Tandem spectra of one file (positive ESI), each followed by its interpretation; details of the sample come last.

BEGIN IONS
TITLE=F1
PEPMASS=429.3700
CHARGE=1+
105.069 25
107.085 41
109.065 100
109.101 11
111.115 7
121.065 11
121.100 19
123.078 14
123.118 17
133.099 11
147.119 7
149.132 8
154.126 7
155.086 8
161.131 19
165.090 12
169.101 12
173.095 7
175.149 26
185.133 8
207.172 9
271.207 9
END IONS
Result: Low-mass fragments fit 165.090 C10H13O2+, 161.131 C12H17+, 149.132 C11H17+, 109.101 C8H13+, 109.065 C7H9O+, 107.085 C8H11+, 105.069 C8H9+. No formula scored well. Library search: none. RT = 15.3 min

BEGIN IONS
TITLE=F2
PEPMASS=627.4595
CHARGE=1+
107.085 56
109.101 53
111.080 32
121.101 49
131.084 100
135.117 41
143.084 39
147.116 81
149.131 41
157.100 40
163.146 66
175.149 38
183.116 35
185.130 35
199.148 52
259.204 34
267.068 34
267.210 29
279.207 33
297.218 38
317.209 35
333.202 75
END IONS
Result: Low-mass fragments fit 157.100 C12H13+, 149.131 C11H17+, 147.116 C11H15+, 143.084 C11H11+, 111.080 C7H11O+, 109.101 C8H13+, 107.085 C8H11+. No formula scored well. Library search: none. RT = 15.3 min

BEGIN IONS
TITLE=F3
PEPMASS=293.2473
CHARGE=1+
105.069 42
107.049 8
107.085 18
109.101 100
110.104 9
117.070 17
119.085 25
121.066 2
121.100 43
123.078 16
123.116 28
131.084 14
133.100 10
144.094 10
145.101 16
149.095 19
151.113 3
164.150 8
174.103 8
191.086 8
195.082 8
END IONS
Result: Low-mass fragments fit 149.095 C10H13O+, 123.116 C9H15+, 119.085 C9H11+, 109.101 C8H13+, 107.085 C8H11+, 107.049 C7H7O+, 105.069 C8H9+. No formula scored well. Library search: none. RT = 15.4 min

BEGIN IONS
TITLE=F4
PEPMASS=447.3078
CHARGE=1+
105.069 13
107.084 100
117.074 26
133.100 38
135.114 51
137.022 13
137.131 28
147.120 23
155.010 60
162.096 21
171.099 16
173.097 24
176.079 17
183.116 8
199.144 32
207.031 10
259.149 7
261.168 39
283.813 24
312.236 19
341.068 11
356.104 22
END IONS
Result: Low-mass fragments fit 105.069 C8H9+. No formula scored well. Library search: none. RT = 15.4 min

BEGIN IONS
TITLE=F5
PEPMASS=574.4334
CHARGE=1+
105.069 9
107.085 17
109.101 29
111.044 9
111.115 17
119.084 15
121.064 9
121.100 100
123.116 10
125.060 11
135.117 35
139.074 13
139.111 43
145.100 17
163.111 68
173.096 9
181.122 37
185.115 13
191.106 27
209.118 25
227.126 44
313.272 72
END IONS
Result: Low-mass fragments fit 163.111 C11H15O+, 145.100 C11H13+, 139.111 C9H15O+, 125.060 C7H9O2+, 123.116 C9H15+, 121.064 C8H9O+, 111.044 C6H7O2+, 109.101 C8H13+, 107.085 C8H11+, 105.069 C8H9+. No formula scored well. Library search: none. RT = 15.4 min

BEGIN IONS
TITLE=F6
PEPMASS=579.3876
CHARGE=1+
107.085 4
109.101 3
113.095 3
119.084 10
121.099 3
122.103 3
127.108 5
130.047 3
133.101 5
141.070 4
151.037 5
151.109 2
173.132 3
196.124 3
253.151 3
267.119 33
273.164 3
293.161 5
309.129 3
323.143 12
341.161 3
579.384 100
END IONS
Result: Low-mass fragments fit 173.132 C13H17+, 107.085 C8H11+. No formula scored well. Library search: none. RT = 15.4 min

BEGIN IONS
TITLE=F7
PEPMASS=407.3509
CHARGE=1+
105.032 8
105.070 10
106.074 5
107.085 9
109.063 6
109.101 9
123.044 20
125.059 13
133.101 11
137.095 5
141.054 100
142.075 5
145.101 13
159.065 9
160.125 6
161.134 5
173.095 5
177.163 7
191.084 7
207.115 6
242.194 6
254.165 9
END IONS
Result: Ion C26H47O3+, likely [M+H]+ of C26H46O3; structure open. Estimated probability 0.73. RT = 15.4 min.
Peak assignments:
  105.070: C8H9+
  107.085: C8H11+
  109.101: C8H13+
  123.044: C7H7O2+
  125.059: C7H9O2+
  137.095: C9H13O+
  141.054: C7H9O3+
  145.101: C11H13+
  173.095: C12H13O+
  177.163: C13H21+
Possible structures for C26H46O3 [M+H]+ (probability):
  CCC1C(O)C2C3CCC(C(C)CCCO)C3(C)CCC2C2(C)CCC(O)CC12 32%
  CC(CCCCCO)C1CCC2C3C(O)CC4CC(O)CCC4(C)C3CCC12C 12%
  [3-(2-ethylhexoxy)-5-undecoxyphenyl]methanol, CCCCCCCCCCCOc1cc(CO)cc(OCC(CC)CCCC)c1 5%
  other 51%

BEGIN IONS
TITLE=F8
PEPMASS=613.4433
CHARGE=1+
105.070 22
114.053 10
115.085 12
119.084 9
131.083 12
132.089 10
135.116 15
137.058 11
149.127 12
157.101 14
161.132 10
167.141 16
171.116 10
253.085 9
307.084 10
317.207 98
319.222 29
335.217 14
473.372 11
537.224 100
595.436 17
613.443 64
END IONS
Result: Tentative composition C36H62NaO6+. Estimated probability 0.51. RT = 15.4 min.
Peak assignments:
  105.070: C8H9+
  135.116: C10H15+
  137.058: C8H9O2+
  157.101: C12H13+
  161.132: C12H17+
  167.141: C9H20NaO+
  171.116: C13H15+
  317.207: C18H30NaO3+
  319.222: C18H32NaO3+
  335.217: C18H32NaO4+
  613.443: C36H62NaO6+ (precursor)

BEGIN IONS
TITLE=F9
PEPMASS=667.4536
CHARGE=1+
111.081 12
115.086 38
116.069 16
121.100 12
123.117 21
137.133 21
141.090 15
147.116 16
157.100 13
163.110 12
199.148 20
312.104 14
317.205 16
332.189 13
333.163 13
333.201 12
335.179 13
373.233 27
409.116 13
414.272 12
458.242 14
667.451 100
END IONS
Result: Low-mass fragments fit 157.100 C12H13+, 147.116 C11H15+, 141.090 C8H13O2+, 123.117 C9H15+, 115.086 C5H11N2O+. No formula scored well. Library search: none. RT = 15.5 min

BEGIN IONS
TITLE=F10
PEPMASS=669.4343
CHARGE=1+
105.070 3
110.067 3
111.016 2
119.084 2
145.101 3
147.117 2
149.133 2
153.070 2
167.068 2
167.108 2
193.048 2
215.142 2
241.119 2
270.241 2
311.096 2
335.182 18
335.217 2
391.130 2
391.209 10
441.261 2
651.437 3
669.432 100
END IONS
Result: Tentative composition C40H61O8+. RT = 15.5 min

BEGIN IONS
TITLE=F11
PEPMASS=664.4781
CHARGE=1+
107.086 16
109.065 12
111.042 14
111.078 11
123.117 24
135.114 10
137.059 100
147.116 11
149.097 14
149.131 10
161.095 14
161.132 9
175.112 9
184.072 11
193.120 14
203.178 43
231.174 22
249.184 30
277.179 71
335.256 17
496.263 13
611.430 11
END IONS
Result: Low-mass fragments fit 161.132 C12H17+, 149.131 C11H17+, 147.116 C11H15+, 123.117 C9H15+. No formula scored well. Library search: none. RT = 15.5 min

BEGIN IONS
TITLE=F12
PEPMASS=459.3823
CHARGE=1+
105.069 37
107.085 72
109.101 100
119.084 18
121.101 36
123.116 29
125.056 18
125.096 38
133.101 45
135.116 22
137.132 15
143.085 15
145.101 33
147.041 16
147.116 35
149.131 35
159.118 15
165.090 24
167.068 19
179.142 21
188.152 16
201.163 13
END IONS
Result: Ion C30H51O3+, likely [M+H]+ of C30H50O3; structure open. Estimated probability 0.83. RT = 15.5 min.
Peak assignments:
  105.069: C8H9+
  107.085: C8H11+
  109.101: C8H13+
  119.084: C9H11+
  123.116: C9H15+
  125.096: C8H13O+
  135.116: C10H15+
  137.132: C10H17+
  143.085: C11H11+
  147.116: C11H15+
  149.131: C11H17+
  165.090: C10H13O2+
  179.142: C12H19O+
  201.163: C15H21+

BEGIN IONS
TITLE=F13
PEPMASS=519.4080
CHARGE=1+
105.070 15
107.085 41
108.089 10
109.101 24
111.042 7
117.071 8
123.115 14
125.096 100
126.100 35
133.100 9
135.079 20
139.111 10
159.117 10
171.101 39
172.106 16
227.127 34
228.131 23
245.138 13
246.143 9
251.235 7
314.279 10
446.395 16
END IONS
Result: Low-mass fragments fit 171.101 C9H15O3+, 139.111 C9H15O+, 125.096 C8H13O+, 109.101 C8H13+, 107.085 C8H11+, 105.070 C8H9+. No formula scored well. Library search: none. RT = 15.5 min

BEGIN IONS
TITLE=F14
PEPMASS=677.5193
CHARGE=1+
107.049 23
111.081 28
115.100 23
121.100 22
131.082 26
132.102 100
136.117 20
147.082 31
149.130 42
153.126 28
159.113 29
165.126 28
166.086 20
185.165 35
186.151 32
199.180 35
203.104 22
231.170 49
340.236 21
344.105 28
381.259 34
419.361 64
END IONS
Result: Low-mass fragments fit 165.126 C11H17O+, 132.102 C6H14NO2+, 107.049 C7H7O+. No formula scored well. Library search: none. RT = 15.5 min

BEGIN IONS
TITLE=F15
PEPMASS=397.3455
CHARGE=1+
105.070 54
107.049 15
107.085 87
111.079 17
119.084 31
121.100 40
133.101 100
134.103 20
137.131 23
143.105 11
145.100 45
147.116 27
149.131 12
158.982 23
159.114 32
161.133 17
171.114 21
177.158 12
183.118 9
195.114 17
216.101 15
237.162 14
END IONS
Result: Ion C28H45O+, likely [M+H]+ of C28H44O; structure open. Estimated probability 0.85. RT = 15.5 min.
Peak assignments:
  105.070: C8H9+
  107.049: C7H7O+
  107.085: C8H11+
  111.079: C7H11O+
  119.084: C9H11+
  137.131: C10H17+
  145.100: C11H13+
  147.116: C11H15+
  149.131: C11H17+
Possible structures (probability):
  ergosta-5,7,24(28)-trien-3beta-ol, C=C(CCC(C)C1CCC2C3=CC=C4CC(O)CCC4(C)C3CCC21C)C(C)C as [M+H]+ 46%
  24-methylene-5alpha-cholestan-3alpha,12alpha,16alpha-triol, C=C(CCC(C)C1C(O)CC2C3CCC4CC(O)CCC4(C)C3CC(O)C21C)C(C)C as [M+H-2H2O]+ 7%
  C=C1C(O)CCC2(C)C1CCC1=C3CCC(C(C)CCC=C(C)C)C3(C)CCC12 as [M+H]+ 4%
  C=C(CCC(C)C1CCC2C3=CC=C4CCCCC4(C)C3CCC21C)C(C)CO as [M+H]+ 4%
  other 39%

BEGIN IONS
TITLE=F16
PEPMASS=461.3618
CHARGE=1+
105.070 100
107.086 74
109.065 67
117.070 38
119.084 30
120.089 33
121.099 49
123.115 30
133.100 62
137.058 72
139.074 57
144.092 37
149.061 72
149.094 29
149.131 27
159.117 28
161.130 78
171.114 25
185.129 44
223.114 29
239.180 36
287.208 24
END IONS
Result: Tentative composition C29H49O4+. RT = 15.6 min

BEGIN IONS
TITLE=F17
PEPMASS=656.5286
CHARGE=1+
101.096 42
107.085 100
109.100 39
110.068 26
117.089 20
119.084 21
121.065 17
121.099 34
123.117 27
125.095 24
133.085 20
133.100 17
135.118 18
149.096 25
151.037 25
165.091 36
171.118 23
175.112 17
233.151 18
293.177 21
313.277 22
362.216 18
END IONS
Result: Low-mass fragments fit 125.095 C8H13O+, 123.117 C9H15+, 109.100 C8H13+, 107.085 C8H11+. No formula scored well. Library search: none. RT = 15.6 min

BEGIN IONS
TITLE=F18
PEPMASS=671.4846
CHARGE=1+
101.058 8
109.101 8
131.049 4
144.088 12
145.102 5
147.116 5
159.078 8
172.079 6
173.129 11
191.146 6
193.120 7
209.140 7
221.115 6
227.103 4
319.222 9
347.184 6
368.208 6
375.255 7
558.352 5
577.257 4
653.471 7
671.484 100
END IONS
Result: Mass differences fit H2O to 653.471. Low-mass fragments fit 147.116 C11H15+, 109.101 C8H13+. No formula scored well. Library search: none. RT = 15.6 min

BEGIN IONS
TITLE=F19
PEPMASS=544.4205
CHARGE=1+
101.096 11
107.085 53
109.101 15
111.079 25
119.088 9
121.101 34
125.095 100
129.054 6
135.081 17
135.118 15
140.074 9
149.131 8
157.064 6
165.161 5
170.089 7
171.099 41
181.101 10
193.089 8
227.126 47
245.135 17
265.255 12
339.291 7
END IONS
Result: Low-mass fragments fit 129.054 C6H9O3+, 109.101 C8H13+, 107.085 C8H11+. No formula scored well. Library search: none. RT = 15.6 min

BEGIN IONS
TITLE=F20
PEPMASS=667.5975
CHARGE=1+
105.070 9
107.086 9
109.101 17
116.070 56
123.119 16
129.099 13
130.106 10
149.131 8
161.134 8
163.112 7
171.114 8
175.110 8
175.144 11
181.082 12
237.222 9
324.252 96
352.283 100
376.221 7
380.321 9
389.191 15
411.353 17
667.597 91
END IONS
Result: Low-mass fragments fit 149.131 C11H17+, 116.070 C5H10NO2+, 109.101 C8H13+, 105.070 C8H9+. Ranked ion formulas (unconfirmed): C40H79N2O5+, score 0.29. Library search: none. RT = 15.6 min

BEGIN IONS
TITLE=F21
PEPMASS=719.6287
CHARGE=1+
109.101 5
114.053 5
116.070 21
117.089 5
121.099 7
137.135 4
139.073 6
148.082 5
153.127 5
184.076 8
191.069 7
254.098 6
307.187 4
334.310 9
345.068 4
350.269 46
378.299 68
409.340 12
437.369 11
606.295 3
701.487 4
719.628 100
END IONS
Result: Tentative composition C44H83N2O5+. Estimated probability 0.66. RT = 15.7 min.
Peak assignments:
  109.101: C8H13+
  116.070: C5H10NO2+
  153.127: C10H17O+
  191.069: C11H11O3+
  334.310: C22H40NO+
  350.269: C24H34N2+•
  378.299: C23H40NO3+
  409.340: C24H45N2O3+
  719.628: C44H83N2O5+ (precursor)
Possible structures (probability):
  Aramchol, CCCCCCCCCCCCCCCCCCCC(=O)NC1CCC2(C)C(C1)CC(O)C1C2CC(O)C2(C)C(C(C)CCC(=O)O)CCC12 as [M+NH4]+ 31%
  CCCC=CCC=CC(CCCCCCC(=O)NC(CCCN)C(=O)O)OC(=O)CCCCCCCCCCCCCCCCCCCCCC as [M+H]+ 3%
  other 66%

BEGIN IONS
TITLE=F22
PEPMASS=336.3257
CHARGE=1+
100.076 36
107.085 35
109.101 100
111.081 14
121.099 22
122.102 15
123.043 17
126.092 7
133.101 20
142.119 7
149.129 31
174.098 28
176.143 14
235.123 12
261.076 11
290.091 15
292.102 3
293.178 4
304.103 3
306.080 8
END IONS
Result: Low-mass fragments fit 109.101 C8H13+, 107.085 C8H11+. No formula scored well. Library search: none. RT = 15.7 min

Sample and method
Sample origin: Oldenlandia diffusa
MS platform: 6545 Q-TOF LC/MS
Preparation in this study: 50% ethanol extract; LC-Q-TOF (Agilent 6545), positive ion mode, data-dependent acquisition.
Sample: material: herbal medicine (traditional Chinese medicine) extract; extract: 50% ethanol
Project: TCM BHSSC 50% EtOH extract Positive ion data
